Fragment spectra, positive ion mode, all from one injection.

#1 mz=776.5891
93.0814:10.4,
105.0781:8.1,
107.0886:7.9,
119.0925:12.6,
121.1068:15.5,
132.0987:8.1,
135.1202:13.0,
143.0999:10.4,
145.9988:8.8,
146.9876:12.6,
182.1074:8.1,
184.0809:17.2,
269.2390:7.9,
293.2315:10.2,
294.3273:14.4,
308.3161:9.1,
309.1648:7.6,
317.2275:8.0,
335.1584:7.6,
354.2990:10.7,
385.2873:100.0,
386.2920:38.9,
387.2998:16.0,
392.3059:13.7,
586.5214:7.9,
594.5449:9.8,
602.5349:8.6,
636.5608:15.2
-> Unknown. Eluted at 760 s.

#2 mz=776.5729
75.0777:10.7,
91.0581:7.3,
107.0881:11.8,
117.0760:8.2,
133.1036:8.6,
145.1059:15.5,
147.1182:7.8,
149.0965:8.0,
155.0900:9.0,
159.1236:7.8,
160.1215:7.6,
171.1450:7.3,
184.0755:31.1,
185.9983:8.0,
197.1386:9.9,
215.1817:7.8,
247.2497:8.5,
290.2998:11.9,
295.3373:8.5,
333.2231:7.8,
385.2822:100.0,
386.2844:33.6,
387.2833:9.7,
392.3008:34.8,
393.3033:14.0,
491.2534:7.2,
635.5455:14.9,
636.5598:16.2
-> Low-mass fragments fit 159.1236 C6H15N4O+. Eluted at 761 s.

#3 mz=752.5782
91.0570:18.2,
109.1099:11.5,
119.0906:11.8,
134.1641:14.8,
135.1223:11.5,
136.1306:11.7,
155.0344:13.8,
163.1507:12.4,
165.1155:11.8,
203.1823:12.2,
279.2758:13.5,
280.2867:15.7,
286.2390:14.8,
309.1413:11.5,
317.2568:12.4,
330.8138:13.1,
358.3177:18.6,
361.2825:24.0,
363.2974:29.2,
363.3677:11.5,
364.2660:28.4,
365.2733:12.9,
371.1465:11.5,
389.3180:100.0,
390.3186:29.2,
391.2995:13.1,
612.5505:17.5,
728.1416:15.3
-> Best ion formula, uncertain: C47H78NO6+. Eluted at 763 s.

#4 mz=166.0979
86.0162:8.6,
96.0683:6.8,
106.9037:5.4,
107.0609:12.0 [C6H7N2+ (loss of C2H5NO)],
107.0805:3.5,
108.0391:4.5,
108.0598:5.5,
108.0804:5.3 [C7H10N+ (loss of CH2N2O)],
109.0808:5.9,
122.0814:7.5,
123.0909:4.8 [C7H11N2+ (loss of HNCO)],
123.9886:6.0,
124.0196:3.4,
124.0874:100.0 [C6H10N3+ (loss of C2H2O)],
125.0913:8.5,
125.9864:4.5,
126.0734:11.5,
135.0712:6.7,
136.0895:6.3,
137.0862:4.7,
139.1278:10.7,
147.0893:4.8,
148.0874:10.4 [C8H10N3+ (loss of H2O)],
149.0910:5.0,
164.1225:6.0
-> Likely formula C8H11N3O ([M+H]+, ion C8H12N3O+). This scan alone may not settle the call. Eluted at 973 s.

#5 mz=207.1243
76.0369:7.3,
107.0574:6.8,
108.0845:6.0,
109.0746:6.0,
124.0854:37.6,
125.0670:6.6,
125.0911:6.0,
130.9745:7.6,
132.0504:5.9,
146.0918:6.0,
148.0880:100.0 [C8H10N3+ (loss of C2H5NO)],
149.0715:15.6 [C8H9N2O+ (loss of C2H6N2)],
149.0863:13.5,
150.0669:15.4 [C7H8N3O+ (loss of C3H7N)],
151.0855:5.4,
163.0890:8.1,
163.1193:6.1,
164.9039:5.2,
165.1146:41.8 [C8H13N4+ (loss of C2H2O)],
166.0982:16.8 [C8H12N3O+ (loss of C2H3N)],
166.1202:5.9,
167.1039:5.9,
174.0690:6.7,
175.0670:8.0,
189.1101:7.7,
190.1187:5.4,
191.1176:6.5,
205.1214:8.0
-> Likely formula C10H14N4O ([M+H]+, ion C10H15N4O+). This scan alone may not settle the call. Eluted at 973 s.

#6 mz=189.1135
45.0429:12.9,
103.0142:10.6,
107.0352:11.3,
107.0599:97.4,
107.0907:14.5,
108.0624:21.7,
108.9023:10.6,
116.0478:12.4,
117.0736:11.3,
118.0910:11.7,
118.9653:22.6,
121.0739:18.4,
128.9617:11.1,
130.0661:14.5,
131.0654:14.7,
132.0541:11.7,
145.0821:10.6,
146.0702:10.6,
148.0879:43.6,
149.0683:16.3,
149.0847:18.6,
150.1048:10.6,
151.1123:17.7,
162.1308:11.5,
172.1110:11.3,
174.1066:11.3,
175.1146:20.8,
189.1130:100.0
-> Best ion formula, uncertain: C10H13N4+. This scan alone may not settle the call. Much of the strong signal is not assigned to this ion. Eluted at 975 s.

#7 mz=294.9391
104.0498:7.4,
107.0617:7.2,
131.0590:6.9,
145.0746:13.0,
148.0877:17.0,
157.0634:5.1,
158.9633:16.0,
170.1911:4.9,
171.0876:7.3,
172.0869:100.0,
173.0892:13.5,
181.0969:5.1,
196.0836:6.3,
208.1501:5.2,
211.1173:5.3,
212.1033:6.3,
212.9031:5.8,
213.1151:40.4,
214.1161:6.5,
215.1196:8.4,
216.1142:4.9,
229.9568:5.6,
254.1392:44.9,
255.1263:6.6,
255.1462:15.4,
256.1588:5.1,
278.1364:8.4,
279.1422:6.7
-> Likely inorganic or metal-containing ion. This scan alone may not settle the call. Eluted at 975 s.

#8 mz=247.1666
107.0607:9.0 [C6H7N2+ (loss of C6H12N4)],
124.0875:100.0 [C6H10N3+ (loss of C6H9N3)],
125.0898:8.0,
148.0866:28.6 [C8H10N3+ (loss of C4H9N3)],
149.0898:4.7,
165.1130:11.3 [C8H13N4+ (loss of C4H6N2)],
166.1135:1.2,
189.1126:5.0 [C10H13N4+ (loss of C2H6N2)],
190.1110:1.6,
206.1389:1.3
-> Best ion formula, uncertain: C12H19N6+. Eluted at 976 s.

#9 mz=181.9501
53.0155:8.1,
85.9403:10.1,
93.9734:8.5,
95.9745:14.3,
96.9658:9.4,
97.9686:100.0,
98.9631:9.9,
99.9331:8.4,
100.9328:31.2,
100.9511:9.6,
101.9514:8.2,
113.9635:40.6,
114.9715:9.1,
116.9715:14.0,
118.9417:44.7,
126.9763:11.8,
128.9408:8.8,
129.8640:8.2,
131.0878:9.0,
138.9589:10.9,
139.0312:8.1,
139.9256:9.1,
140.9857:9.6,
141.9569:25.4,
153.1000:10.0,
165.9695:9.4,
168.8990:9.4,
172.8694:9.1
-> Likely inorganic or metal-containing ion. This scan alone may not settle the call. Eluted at 993 s.

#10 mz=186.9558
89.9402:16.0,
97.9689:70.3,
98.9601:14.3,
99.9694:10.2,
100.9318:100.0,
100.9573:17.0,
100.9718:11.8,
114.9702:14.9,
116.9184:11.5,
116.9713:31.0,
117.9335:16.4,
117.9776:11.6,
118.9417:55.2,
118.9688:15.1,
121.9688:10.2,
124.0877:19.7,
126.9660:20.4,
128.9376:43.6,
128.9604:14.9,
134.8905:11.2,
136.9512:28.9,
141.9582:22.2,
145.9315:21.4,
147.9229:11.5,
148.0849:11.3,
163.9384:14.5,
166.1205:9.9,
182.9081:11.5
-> Likely inorganic or metal-containing ion. This scan alone may not settle the call. Eluted at 994 s.

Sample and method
Sample origin: Homo sapiens
Instrument: maXis
Material: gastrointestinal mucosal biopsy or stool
Method: organic extract, maXis
Title: Human dataset
MassIVE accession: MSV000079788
